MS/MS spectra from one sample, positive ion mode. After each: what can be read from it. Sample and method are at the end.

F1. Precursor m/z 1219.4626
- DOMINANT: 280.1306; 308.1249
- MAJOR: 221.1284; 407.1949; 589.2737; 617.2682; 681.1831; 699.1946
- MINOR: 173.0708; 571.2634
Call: Formula: undetermined. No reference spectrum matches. tR 12.6 min.

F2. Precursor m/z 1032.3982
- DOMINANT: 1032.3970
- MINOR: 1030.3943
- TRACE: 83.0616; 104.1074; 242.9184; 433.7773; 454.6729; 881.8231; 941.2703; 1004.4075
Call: Fragments with one fitting formula: 104.1074 C5H14NO+. Formula: undetermined. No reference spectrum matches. tR 13.1 min.

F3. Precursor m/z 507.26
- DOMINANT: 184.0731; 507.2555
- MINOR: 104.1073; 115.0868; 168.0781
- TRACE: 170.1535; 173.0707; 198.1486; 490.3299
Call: Fragments with one fitting formula: 115.0868 C5H11N2O+, 104.1073 C5H14NO+. Formula: undetermined. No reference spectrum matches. tR 13.0 min.

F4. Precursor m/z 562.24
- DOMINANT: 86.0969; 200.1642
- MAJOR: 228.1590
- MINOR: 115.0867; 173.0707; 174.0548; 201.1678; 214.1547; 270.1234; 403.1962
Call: Fragments with one fitting formula: 115.0867 C5H11N2O+, 86.0969 C5H12N+. Formula: undetermined. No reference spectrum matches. tR 12.8 min.

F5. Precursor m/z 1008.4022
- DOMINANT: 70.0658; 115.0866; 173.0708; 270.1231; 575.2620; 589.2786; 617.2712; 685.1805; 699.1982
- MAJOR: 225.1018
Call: Fragments with one fitting formula: 115.0866 C5H11N2O+, 70.0658 C4H8N+. Formula: undetermined. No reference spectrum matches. tR 12.7 min.

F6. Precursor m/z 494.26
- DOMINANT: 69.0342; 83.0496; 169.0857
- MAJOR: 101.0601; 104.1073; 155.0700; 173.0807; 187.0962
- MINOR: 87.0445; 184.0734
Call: Fragments with one fitting formula: 104.1073 C5H14NO+, 101.0601 C5H9O2+, 87.0445 C4H7O2+, 83.0496 C5H7O+, 69.0342 C4H5O+. Formula: undetermined. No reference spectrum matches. tR 12.4 min.

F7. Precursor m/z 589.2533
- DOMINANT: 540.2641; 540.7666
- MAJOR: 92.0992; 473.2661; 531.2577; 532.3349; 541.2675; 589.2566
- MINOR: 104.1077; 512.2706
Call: Fragments with one fitting formula: 104.1077 C5H14NO+. Formula: undetermined. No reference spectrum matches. tR 12.9 min.

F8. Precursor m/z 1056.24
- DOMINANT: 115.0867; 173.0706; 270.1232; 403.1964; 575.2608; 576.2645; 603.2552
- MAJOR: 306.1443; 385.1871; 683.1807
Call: Fragments with one fitting formula: 115.0867 C5H11N2O+. Formula: undetermined. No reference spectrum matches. tR 12.6 min.

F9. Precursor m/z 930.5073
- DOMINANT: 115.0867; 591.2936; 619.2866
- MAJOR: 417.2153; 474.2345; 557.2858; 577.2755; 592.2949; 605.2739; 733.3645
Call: Fragments with one fitting formula: 115.0867 C5H11N2O+. Formula: undetermined. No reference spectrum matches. tR 12.6 min.

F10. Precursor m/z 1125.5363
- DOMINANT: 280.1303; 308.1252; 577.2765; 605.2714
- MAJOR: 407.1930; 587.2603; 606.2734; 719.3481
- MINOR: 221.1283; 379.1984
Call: Formula: undetermined. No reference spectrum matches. tR 12.3 min.

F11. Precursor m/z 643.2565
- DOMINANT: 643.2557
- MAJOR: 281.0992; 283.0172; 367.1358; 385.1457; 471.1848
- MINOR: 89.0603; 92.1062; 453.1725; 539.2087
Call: Fragments with one fitting formula: 89.0603 C4H9O2+. Formula: undetermined. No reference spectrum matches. tR 12.7 min.

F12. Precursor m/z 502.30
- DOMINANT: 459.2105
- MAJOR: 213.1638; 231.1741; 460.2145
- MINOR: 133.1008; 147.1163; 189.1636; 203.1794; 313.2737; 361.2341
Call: Formula: undetermined. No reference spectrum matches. tR 13.0 min.

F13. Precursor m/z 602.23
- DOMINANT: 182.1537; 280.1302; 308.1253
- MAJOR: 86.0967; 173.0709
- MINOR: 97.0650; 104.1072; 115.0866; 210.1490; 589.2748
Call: Fragments with one fitting formula: 115.0866 C5H11N2O+, 104.1072 C5H14NO+, 97.0650 C6H9O+, 86.0967 C5H12N+. Formula: undetermined. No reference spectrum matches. tR 13.1 min.

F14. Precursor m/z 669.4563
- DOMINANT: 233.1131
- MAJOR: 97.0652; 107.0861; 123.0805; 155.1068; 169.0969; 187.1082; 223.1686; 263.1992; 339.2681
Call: Fragments with one fitting formula: 123.0805 C8H11O+, 107.0861 C8H11+, 97.0652 C6H9O+. Formula: undetermined. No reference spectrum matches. tR 13.1 min.

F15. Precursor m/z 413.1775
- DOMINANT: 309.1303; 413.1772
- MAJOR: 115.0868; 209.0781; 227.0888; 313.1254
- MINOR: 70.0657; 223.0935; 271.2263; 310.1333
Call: Fragments with one fitting formula: 115.0868 C5H11N2O+, 70.0657 C4H8N+. Formula: undetermined. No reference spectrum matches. tR 12.6 min.

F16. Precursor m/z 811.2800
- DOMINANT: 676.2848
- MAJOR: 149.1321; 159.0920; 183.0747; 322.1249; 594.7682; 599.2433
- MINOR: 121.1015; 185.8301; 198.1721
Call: Fragments with one fitting formula: 159.0920 C10H11N2+, 121.1015 C9H13+. Formula: undetermined. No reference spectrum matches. tR 12.6 min.

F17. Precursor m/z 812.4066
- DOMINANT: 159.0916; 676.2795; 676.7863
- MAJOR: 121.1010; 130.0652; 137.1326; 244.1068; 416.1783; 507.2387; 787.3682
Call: Fragments with one fitting formula: 159.0916 C10H11N2+, 137.1326 C10H17+, 130.0652 C9H8N+, 121.1010 C9H13+. Formula: undetermined. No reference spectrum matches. tR 12.6 min.

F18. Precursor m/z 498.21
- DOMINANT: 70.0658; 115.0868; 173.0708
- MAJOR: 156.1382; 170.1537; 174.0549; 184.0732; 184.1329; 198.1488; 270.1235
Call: Fragments with one fitting formula: 115.0868 C5H11N2O+, 70.0658 C4H8N+. Formula: undetermined. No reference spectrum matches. tR 12.5 min.

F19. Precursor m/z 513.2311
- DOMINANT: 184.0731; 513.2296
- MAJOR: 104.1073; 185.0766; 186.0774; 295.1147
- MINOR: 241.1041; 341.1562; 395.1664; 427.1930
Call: Fragments with one fitting formula: 104.1073 C5H14NO+. Formula: undetermined. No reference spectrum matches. tR 13.2 min.

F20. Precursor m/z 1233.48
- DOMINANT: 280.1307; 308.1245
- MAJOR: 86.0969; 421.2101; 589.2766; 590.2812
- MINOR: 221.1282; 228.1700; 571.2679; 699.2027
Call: Fragments with one fitting formula: 86.0969 C5H12N+. Formula: undetermined. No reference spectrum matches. tR 13.0 min.

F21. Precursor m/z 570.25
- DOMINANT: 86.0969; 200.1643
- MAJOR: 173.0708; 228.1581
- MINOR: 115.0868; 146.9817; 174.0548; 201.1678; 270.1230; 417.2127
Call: Fragments with one fitting formula: 115.0868 C5H11N2O+, 86.0969 C5H12N+. Formula: undetermined. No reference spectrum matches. tR 13.3 min.

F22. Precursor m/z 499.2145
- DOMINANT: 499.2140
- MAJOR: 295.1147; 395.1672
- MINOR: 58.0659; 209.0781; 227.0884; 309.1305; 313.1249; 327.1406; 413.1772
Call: Fragments with one fitting formula: 58.0659 C3H8N+. Formula: undetermined. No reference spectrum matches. tR 12.4 min.

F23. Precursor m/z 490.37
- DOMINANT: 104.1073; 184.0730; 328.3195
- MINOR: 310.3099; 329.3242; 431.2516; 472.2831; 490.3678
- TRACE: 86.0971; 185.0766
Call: Fragments with one fitting formula: 104.1073 C5H14NO+. Formula: undetermined. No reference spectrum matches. tR 12.7 min.

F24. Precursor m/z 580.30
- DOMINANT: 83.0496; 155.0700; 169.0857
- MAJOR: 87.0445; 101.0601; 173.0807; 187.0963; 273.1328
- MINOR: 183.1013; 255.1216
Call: Fragments with one fitting formula: 101.0601 C5H9O2+, 87.0445 C4H7O2+, 83.0496 C5H7O+. Formula: undetermined. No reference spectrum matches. tR 13.1 min.

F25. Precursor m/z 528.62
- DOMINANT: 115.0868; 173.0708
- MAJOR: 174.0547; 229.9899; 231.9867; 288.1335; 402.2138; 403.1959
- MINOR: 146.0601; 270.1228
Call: Fragments with one fitting formula: 115.0868 C5H11N2O+. Formula: undetermined. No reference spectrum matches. tR 12.7 min.

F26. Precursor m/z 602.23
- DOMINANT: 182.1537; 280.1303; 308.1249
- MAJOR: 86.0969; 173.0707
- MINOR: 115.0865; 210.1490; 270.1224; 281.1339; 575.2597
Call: Fragments with one fitting formula: 115.0865 C5H11N2O+, 86.0969 C5H12N+. Formula: undetermined. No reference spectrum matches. tR 12.7 min.

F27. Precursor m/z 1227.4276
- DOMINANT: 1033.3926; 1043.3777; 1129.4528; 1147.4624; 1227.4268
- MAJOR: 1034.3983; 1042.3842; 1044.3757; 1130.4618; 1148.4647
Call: Formula: undetermined. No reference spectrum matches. tR 12.7 min.

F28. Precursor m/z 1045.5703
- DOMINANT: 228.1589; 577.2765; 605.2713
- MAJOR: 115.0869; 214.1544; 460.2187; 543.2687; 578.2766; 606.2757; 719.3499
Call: Fragments with one fitting formula: 115.0869 C5H11N2O+. Formula: undetermined. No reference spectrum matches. tR 12.5 min.

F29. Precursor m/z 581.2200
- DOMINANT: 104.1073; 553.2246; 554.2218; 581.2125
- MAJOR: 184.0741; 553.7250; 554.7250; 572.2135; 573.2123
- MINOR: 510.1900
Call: Fragments with one fitting formula: 104.1073 C5H14NO+. Formula: undetermined. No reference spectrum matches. tR 12.9 min.

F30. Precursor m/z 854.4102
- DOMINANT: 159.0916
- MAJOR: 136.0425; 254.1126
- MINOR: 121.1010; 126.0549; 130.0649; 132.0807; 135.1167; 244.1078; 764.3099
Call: Fragments with one fitting formula: 159.0916 C10H11N2+, 135.1167 C10H15+, 132.0807 C9H10N+, 130.0649 C9H8N+, 121.1010 C9H13+. Formula: undetermined. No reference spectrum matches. tR 13.3 min.

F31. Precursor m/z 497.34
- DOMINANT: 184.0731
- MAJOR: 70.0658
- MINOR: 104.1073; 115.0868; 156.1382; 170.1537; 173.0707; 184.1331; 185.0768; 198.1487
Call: Fragments with one fitting formula: 115.0868 C5H11N2O+, 104.1073 C5H14NO+, 70.0658 C4H8N+. Formula: undetermined. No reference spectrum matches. tR 12.6 min.

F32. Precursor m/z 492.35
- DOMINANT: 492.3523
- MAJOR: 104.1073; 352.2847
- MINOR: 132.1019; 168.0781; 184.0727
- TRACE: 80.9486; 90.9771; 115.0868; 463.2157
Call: Fragments with one fitting formula: 115.0868 C5H11N2O+, 104.1073 C5H14NO+. Formula: undetermined. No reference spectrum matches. tR 12.9 min.

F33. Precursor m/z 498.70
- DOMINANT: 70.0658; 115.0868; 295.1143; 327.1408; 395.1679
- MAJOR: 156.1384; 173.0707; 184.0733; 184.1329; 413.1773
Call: Fragments with one fitting formula: 115.0868 C5H11N2O+, 70.0658 C4H8N+. Formula: undetermined. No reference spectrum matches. tR 12.5 min.

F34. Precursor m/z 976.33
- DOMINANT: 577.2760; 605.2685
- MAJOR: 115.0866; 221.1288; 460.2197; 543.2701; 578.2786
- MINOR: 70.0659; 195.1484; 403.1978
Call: Fragments with one fitting formula: 115.0866 C5H11N2O+, 70.0659 C4H8N+. Formula: undetermined. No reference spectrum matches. tR 12.3 min.

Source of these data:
Organism or sample type: Theonella swinhoei
Acquired on: Q Exactive
Study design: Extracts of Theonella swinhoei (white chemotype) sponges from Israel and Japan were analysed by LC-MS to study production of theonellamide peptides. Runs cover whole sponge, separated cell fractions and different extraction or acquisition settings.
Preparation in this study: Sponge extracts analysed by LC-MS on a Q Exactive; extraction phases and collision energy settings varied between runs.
Material: sponge tissue
Study: Theonella swinhoei (white chemotype)
